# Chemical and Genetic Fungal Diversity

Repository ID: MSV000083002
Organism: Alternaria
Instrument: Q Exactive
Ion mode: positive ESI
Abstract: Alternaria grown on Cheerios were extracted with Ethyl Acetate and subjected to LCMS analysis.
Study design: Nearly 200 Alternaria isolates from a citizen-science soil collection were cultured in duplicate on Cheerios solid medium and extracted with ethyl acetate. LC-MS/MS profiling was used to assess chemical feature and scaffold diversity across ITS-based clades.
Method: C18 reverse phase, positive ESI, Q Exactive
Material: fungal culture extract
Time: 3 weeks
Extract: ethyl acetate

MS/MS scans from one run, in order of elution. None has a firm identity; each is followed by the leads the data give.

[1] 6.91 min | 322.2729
62.0601 (100, C2H8NO+), 67.0542 (9, C5H7+), 69.0698 (5, C5H9+), 71.0854 (4, C5H11+), 79.0541 (7, C6H7+), 81.0697 (12, C6H9+), 83.0854 (4, C6H11+), 93.0697 (10, C7H9+), 95.0853 (12, C7H11+), 105.0697 (4, C8H9+), 107.0853 (7, C8H11+), 109.1009 (7, C8H13+), 121.1009 (7), 133.1009 (4), 135.1165 (5, C10H15+), 147.1165 (4), 261.2205 (4), 322.2736 (20, precursor)
Result: A weak lead: NAE 18:3, C20H35NO2, [M+H]+.

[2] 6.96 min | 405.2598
107.0489 (7, C7H7O+), 341.2075 (100), 342.2110 (13), 373.2337 (28, C21H34NaO4+ (CH4O lost)), 374.2369 (4), 405.2598 (63, precursor)
Result: C22H38NaO5+; most likely C22H38O5 as [M+Na]+. No structure assigned.
Chance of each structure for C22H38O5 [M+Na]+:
CCCCCC(C=CC1C(OC)CC(=O)C1CCCCCCC(=O)O)OC (13%)
none of these (87%)

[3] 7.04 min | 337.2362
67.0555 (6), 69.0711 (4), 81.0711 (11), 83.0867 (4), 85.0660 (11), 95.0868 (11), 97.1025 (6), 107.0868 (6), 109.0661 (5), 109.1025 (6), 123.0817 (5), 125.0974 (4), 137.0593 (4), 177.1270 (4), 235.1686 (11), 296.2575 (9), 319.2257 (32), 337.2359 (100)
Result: Ion formula C20H33O4+; adduct and structure open. A better scan would help confirm this.

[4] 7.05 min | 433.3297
85.0646 (6, C5H9O+), 95.0853 (4), 113.0594 (7, C6H9O2+), 145.1009 (3), 147.1164 (8), 159.1164 (5, C12H15+), 161.1320 (9, C12H17+), 173.1319 (5, C13H17+), 255.2100 (79, C19H27+), 256.2133 (11), 273.2206 (100, C19H29O+), 274.2239 (13), 317.2077 (11), 357.2773 (9, C24H37O2+ (C3H8O2 lost)), 373.2332 (6), 415.3194 (34, C27H43O3+ (H2O lost)), 416.3224 (7), 433.3298 (25, precursor)
Result: [M+H]+ of C27H44O4; a weak lead is Barbourgenin, CC1C2C(CC3C4CCC5CC(O)CCC5(C)C4CCC32C)OC12CCC(CO)CO2 or something close to it.

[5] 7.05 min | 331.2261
69.0698 (25, C5H9+), 81.0697 (33, C6H9+), 93.0696 (21, C7H9+), 95.0489 (50, C6H7O+), 95.0853 (41, C7H11+), 107.0852 (41, C8H11+), 109.1009 (100, C8H13+), 119.0852 (25, C9H11+), 121.1008 (43), 123.0437 (46, C7H7O2+), 135.1164 (48, C10H15+), 141.0542 (48, C7H9O3+), 149.1322 (23, C11H17+), 189.1633 (40, C14H21+), 191.1790 (42, C14H23+), 295.2047 (46, C21H27O+ (2 H2O lost)), 313.2151 (61, C21H29O2+ (H2O lost)), 331.2264 (67, precursor)
Result: C21H31O3+; most likely C21H30O3 as [M+H]+. No structure assigned. Likely class: Prenol lipids.

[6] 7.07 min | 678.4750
57.0700 (16, C4H9+), 71.0854 (38, C5H11+), 85.1010 (22, C6H13+), 87.0438 (22, C4H7O2+), 89.0594 (100, C4H9O2+), 121.0645 (15, C8H9O+), 130.0858 (5), 131.0699 (9, C6H11O3+), 133.0856 (64), 147.0801 (9, C10H11O+), 149.0957 (5, C10H13O+), 165.0906 (9, C10H13O2+), 175.0961 (4, C8H15O4+), 177.1118 (22, C8H17O4+), 247.2050 (23, C17H27O+), 291.2310 (27, C19H31O2+), 335.2570 (5, C21H35O3+), 661.4503 (7, C35H65O11+ (NH3 lost))
Result: [M+NH4]+ of C35H64O11; a weak lead is CCCCCCCCCc1ccc(OCCOCCOCCOCCOCCOCCOCCOCCOCCOCCO)cc1 or something close to it.
Chance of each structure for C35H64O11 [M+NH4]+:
CCCCCCCCCc1ccc(OCCOCCOCCOCCOCCOCCOCCOCCOCCOCCO)cc1 (18%)
CCCCCCC(C)(C)c1ccc(OCCOCCOCCOCCOCCOCCOCCOCCOCCOCCO)cc1 (14%)
CC(C)CC(C)CC(C)c1ccc(OCCOCCOCCOCCOCCOCCOCCOCCOCCOCCO)cc1 (6%)
none of these (62%)

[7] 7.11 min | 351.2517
69.0698 (11, C5H9+), 71.0490 (7, C4H7O+), 93.0696 (9, C7H9+), 95.0853 (11, C7H11+), 101.0958 (6, C6H13O+), 107.0852 (11, C8H11+), 109.1009 (13, C8H13+), 119.0852 (7, C9H11+), 135.0800 (12, C9H11O+), 137.0958 (10, C9H13O+), 165.0905 (8, C10H13O2+), 173.1169 (15, C9H17O3+), 177.1269 (21, C12H17O+), 209.1529 (7, C13H21O2+), 263.1631 (6, C16H23O3+ (C5H12O lost)), 319.2256 (100, C20H31O3+ (CH4O lost)), 320.2289 (14), 351.2518 (24, precursor)
Result: C21H35O4+; most likely C21H34O4 as [M+H]+. No structure assigned.

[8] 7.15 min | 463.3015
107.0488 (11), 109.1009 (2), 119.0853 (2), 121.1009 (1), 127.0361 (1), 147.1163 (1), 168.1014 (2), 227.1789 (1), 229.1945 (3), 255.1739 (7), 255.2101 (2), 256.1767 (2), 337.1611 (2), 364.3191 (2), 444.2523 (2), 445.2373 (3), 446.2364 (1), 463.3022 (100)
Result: By mass alone: 119.0853 C9H11+, 109.1009 C8H13+, 107.0488 C7H7O+. No confident formula. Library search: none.

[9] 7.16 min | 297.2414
67.0542 (50, C5H7+), 69.0698 (54, C5H9+), 79.0540 (28, C6H7+), 81.0697 (82, C6H9+), 83.0853 (68, C6H11+), 93.0697 (53, C7H9+), 95.0853 (84, C7H11+), 97.1010 (35, C7H13+), 107.0853 (60, C8H11+), 109.1009 (47, C8H13+), 121.1008 (100), 135.1165 (80, C10H15+), 149.1321 (40, C11H17+), 167.1426 (39, C11H19O+), 233.2258 (94, C17H29+ (CH2O2 + H2O lost)), 243.2100 (31, C18H27+ (3 H2O lost)), 261.2206 (37, C18H29O+ (2 H2O lost)), 279.2310 (40, C18H31O2+ (H2O lost))
Result: Ion formula C18H33O3+; adduct and structure open.

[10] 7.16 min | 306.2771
55.0544 (4, C4H7+), 67.0541 (8, C5H7+), 69.0697 (6, C5H9+), 79.0540 (1, C6H7+), 81.0696 (12, C6H9+), 83.0852 (4, C6H11+), 93.0696 (2, C7H9+), 95.0852 (11, C7H11+), 97.1009 (2, C7H13+), 98.0597 (5, C5H8NO+), 99.0437 (2), 107.0852 (2, C8H11+), 109.1008 (5, C8H13+), 121.1008 (2), 123.1164 (2, C9H15+), 133.1007 (1), 245.2257 (1, C18H29+ (C2H7NO lost)), 306.2780 (100, precursor)
Result: C20H36NO+; most likely C20H35NO as [M+H]+. No structure assigned.
Chance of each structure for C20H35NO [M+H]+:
2-[(8Z,11Z)-heptadeca-8,11-dienyl]-4,5-dihydro-1,3-oxazole, CCCCCC=CCC=CCCCCCCCC1=NCCO1 (30%)
none of these (70%)

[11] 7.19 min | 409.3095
57.0700 (19, C4H9+), 69.0698 (100, C5H9+), 81.0697 (20, C6H9+), 83.0853 (33, C6H11+), 95.0853 (21, C7H11+), 105.0696 (16, C8H9+), 107.0853 (18, C8H11+), 121.1008 (15), 131.0852 (18, C10H11+), 133.1009 (20), 145.1008 (25, C11H13+), 147.1164 (28), 267.1736 (18, C19H23O+), 362.2354 (50), 363.2386 (24), 381.3140 (29, C27H41O+ (CO lost)), 391.2985 (35, C28H39O+ (H2O lost)), 409.3086 (84, precursor)
Result: Ion formula probably C28H41O2+.

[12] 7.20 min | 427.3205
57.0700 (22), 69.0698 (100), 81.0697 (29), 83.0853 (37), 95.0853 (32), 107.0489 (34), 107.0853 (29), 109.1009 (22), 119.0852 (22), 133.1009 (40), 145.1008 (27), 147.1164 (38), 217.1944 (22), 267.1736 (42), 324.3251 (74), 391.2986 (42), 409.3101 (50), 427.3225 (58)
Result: Neutral losses: H2O to 409.3101, 2 H2O to 391.2986. By mass alone: 145.1008 C11H13+, 119.0852 C9H11+, 109.1009 C8H13+, 107.0853 C8H11+, 107.0489 C7H7O+, 95.0853 C7H11+, 83.0853 C6H11+, 81.0697 C6H9+, 69.0698 C5H9+, 57.0700 C4H9+. No confident formula. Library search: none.

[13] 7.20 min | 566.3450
95.0853 (8, C7H11+), 105.0696 (6, C8H9+), 107.0489 (100, C7H7O+), 107.0853 (9, C8H11+), 109.1009 (29, C8H13+), 111.0801 (16, C7H11O+), 119.0853 (8, C9H11+), 133.0645 (19, C9H9O+), 147.1163 (7), 151.1114 (16, C10H15O+), 157.1007 (7, C12H13+), 168.1014 (36, C9H14NO2+), 187.1476 (7, C14H19+), 194.0806 (10, C10H12NO3+), 218.0804 (7, C12H12NO3+), 305.2250 (12, C23H29+), 323.2356 (17, C23H31O+), 532.3402 (7)
Result: Ion formula probably C34H48NO6+.

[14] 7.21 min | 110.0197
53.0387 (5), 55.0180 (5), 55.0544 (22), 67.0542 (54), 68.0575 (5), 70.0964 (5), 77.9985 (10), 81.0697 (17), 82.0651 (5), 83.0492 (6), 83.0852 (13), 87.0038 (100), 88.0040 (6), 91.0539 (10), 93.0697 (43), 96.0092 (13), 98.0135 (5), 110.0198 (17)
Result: Reads as magnesium adduct ion (MgC2H4N3O+). A better scan would help confirm this.

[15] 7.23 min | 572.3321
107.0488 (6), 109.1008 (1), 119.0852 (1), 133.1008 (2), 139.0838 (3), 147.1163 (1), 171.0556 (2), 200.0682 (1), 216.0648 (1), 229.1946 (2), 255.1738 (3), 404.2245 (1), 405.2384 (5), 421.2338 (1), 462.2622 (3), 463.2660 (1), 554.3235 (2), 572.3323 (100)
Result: By mass alone: 119.0852 C9H11+, 109.1008 C8H13+, 107.0488 C7H7O+. No confident formula. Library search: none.

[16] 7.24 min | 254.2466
57.0700 (26, C4H9+), 62.0601 (31, C2H8NO+), 69.0698 (42, C5H9+), 71.0854 (16, C5H11+), 81.0697 (24, C6H9+), 83.0853 (49, C6H11+), 95.0852 (25, C7H11+), 97.0645 (15, C6H9O+), 97.1009 (41, C7H13+), 107.0853 (15, C8H11+), 109.1009 (21, C8H13+), 114.0910 (18, C6H12NO+), 121.1008 (19), 135.1165 (26, C10H15+), 149.1320 (18), 219.2101 (39, C16H27+ (H2O + NH3 lost)), 237.2205 (30, C16H29O+ (NH3 lost)), 254.2471 (100, precursor)
Result: C16H32NO+; most likely C16H31NO as [M+H]+. No structure assigned. Likely class: Fatty Acyls.

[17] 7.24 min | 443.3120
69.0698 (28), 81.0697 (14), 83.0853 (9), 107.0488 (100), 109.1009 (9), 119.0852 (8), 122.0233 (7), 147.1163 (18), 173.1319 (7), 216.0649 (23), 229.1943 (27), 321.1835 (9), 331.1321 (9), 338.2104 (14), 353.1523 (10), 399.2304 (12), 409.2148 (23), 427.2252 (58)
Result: By mass alone: 173.1319 C13H17+, 119.0852 C9H11+, 109.1009 C8H13+, 107.0488 C7H7O+, 83.0853 C6H11+, 81.0697 C6H9+, 69.0698 C5H9+. No confident formula. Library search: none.

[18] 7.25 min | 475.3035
57.0700 (20, C4H9+), 69.0698 (100, C5H9+), 81.0696 (24, C6H9+), 83.0853 (40, C6H11+), 107.0488 (28, C7H7O+), 109.0645 (19, C7H9O+), 125.1321 (27, C9H17+), 127.0750 (61, C7H11O2+), 161.0955 (29, C11H13O+), 179.1061 (20, C11H15O2+), 189.0905 (56, C12H13O2+), 207.1009 (28, C12H15O3+), 215.1423 (36, C15H19O+), 229.1217 (19, C15H17O2+), 243.1372 (68, C16H19O2+), 303.2308 (18, C20H31O2+), 313.2151 (54, C21H29O2+), 331.2256 (41, C21H31O3+)
Result: C28H43O6+; most likely C28H42O6 as [M+H]+. No structure assigned. Likely class: Prenol lipids.

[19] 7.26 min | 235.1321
57.0700 (9, C4H9+), 119.0852 (10, C9H11+), 139.0386 (10, C7H7O3+ (C7H12 lost)), 147.1164 (11), 157.1006 (17, C12H13+ (C2H6O3 lost)), 159.1163 (20, C12H15+ (C2H4O3 lost)), 161.0956 (12, C11H13O+ (C3H6O2 lost)), 175.0749 (10, C11H11O2+ (C3H8O lost)), 175.1112 (22, C12H15O+ (C2H4O2 lost)), 179.1061 (16, C11H15O2+ (C3H4O lost)), 185.0955 (13, C13H13O+ (CH6O2 lost)), 189.0905 (10, C12H13O2+ (C2H6O lost)), 189.1268 (16, C13H17O+ (CH2O2 lost)), 191.0697 (22, C11H11O3+ (C3H8 lost)), 193.1218 (9, C12H17O2+ (C2H2O lost)), 203.1060 (15, C13H15O2+ (CH4O lost)), 217.0853 (26), 235.1319 (100, precursor)
Result: C14H19O3+; most likely C14H18O3 as [M+H]+. No structure assigned. Likely class: Pyrans.
Chance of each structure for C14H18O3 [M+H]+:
Phomenin B, CC=C(C)C=C(C)c1cc(OC)c(C)c(=O)o1 (28%)
CC=C(C)C=C(C)c1oc(=O)cc(OC)c1C (14%)
CCC=C(C)C=Cc1cc(OC)c(C)c(=O)o1 (4%)
none of these (54%)

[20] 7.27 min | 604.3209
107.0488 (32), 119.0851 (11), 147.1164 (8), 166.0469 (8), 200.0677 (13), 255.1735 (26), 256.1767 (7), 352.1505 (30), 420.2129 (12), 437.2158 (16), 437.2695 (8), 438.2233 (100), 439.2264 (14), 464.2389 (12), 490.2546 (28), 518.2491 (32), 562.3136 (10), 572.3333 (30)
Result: By mass alone: 119.0851 C9H11+, 107.0488 C7H7O+. Formula candidates: C31H46N3O9+ (score 0.29, explains 97%). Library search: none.

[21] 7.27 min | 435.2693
69.0698 (1, C5H9+), 81.0696 (2, C6H9+), 95.0854 (2, C7H11+), 107.0488 (9, C7H7O+), 107.0851 (1, C8H11+), 109.1008 (2, C8H13+), 119.0852 (2, C9H11+), 123.1163 (1, C9H15+), 133.0644 (1, C9H9O+), 147.1164 (2), 168.1019 (2), 171.1162 (1, C13H15+), 173.1319 (3, C13H17+), 227.1427 (2, C16H19O+), 227.1785 (2, C17H23+), 319.2234 (12, C18H32NaO3+), 375.2492 (11, C21H36NaO4+ (C2H4O2 lost)), 435.2703 (100, precursor)
Result: C23H40NaO6+; most likely C23H40O6 as [M+Na]+. No structure assigned.

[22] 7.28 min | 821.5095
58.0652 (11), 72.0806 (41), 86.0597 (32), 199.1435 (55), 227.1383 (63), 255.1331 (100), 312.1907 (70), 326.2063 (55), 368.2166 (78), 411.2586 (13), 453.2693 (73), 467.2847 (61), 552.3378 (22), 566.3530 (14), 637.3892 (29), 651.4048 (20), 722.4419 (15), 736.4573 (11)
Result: By mass alone: 86.0597 C4H8NO+, 72.0806 C4H10N+, 58.0652 C3H8N+. No confident formula. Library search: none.

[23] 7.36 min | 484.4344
62.0601 (10, C2H8NO+), 73.0282 (34, C3H5O2+), 81.0697 (16, C6H9+), 85.0645 (9, C5H9O+), 95.0853 (8, C7H11+), 102.0911 (22, C5H12NO+), 107.0488 (50, C7H7O+), 123.1164 (58, C9H15+), 129.0906 (9, C7H13O2+), 133.0644 (7, C9H9O+), 168.1014 (18, C9H14NO2+), 283.2622 (47, C18H35O2+), 300.2888 (9, C18H38NO2+), 340.3197 (94, C21H42NO2+), 341.3232 (12), 362.2315 (8), 466.3313 (8), 484.4342 (100, precursor)
Result: Ion formula probably C29H58NO4+.

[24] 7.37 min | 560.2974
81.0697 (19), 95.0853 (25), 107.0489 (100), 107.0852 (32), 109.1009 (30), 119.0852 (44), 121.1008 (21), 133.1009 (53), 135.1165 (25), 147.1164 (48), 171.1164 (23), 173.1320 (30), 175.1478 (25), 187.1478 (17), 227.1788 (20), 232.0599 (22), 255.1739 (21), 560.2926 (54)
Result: Formula candidates: C27H47NO9P+ (score 0.60, explains 100%); C34H42NO6+ (score 0.30, explains 96%). Top candidate: [M+H]+ of C27H46NO9P. Under C27H47NO9P+: assigned ions: 255.1739 C18H23O+, 232.0599 C12H10NO4+, 227.1788 C17H23+, 187.1478 C14H19+, 175.1478 C13H19+, 173.1320 C13H17+, 171.1164 C13H15+, 135.1165 C10H15+, 119.0852 C9H11+, 109.1009 C8H13+, 107.0852 C8H11+, 107.0489 C7H7O+, 95.0853 C7H11+, 81.0697 C6H9+. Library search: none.

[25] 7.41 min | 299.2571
57.0700 (18, C4H9+), 62.0601 (100), 67.0542 (6, C5H7+), 69.0698 (13, C5H9+), 71.0854 (19, C5H11+), 81.0697 (17, C6H9+), 83.0853 (14, C6H11+), 85.1009 (8, C6H13+), 95.0853 (18, C7H11+), 97.1009 (14, C7H13+), 109.1009 (10, C8H13+), 111.1165 (6, C8H15+), 123.1165 (7, C9H15+), 141.1270 (7, C9H17O+), 155.1426 (6, C10H19O+), 245.2257 (6, C18H29+ (3 H2O lost)), 263.2365 (5, C18H31O+ (2 H2O lost)), 283.2623 (12)
Result: Ion formula C18H35O3+; adduct and structure open. Likely class: Fatty Acyls.
Chance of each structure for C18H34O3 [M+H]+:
10-Oxooctadecanoic acid, CCCCCCCCC(=O)CCCCCCCCC(=O)O (12%)
FA 18:1+1O, CCCCCCCCC1OC1CCCCCCCC(=O)O (7%)
none of these (81%)
